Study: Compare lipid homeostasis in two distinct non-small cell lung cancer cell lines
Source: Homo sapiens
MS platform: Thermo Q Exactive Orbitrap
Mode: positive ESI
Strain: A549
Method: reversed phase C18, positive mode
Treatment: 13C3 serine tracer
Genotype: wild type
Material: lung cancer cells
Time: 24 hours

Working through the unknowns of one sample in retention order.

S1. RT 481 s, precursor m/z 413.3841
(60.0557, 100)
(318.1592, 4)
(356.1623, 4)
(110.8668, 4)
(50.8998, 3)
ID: Tentative formulas, best first: C23H49N4O2+ (56% of fragment height).

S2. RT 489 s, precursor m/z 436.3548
(436.3530, 100) [C23H51NO4P+ (precursor)]
(124.9996, 61) [C2H6O4P+]
(86.0963, 58) [C5H12N+]
(184.0727, 46) [C5H15NO4P+]
(98.9839, 15) [H4O4P+]
(60.0808, 11) [C3H10N+]
(306.1024, 8)
(52.0602, 6)
ID: Tentatively 2-[hydroxy(octadecoxy)phosphoryl]oxyethyl-trimethylazanium, CCCCCCCCCCCCCCCCCCOP(=O)([O-])OCC[N+](C)(C)C or a related isomer (C23H50NO4P, [M+H]+). Likely class: Organonitrogen compounds. Confidence 0.69.
Chance of each structure: 2-[hydroxy(octadecoxy)phosphoryl]oxyethyl-trimethylazanium, CCCCCCCCCCCCCCCCCCOP(=O)([O-])OCC[N+](C)(C)C as [M+H]+: 69% | CCCCCCCCCCCCCCCCC(C)OP(=O)(O)OCC[N+](C)(C)C as [M+H]+: 3% | other: 28%

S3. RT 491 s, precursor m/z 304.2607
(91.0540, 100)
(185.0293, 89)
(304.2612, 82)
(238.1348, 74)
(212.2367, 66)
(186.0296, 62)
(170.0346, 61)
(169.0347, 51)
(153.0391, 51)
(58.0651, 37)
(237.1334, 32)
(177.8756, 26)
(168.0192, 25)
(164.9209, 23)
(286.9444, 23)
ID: Fragments with one fitting formula: 91.0540 C7H7+, 58.0651 C3H8N+.
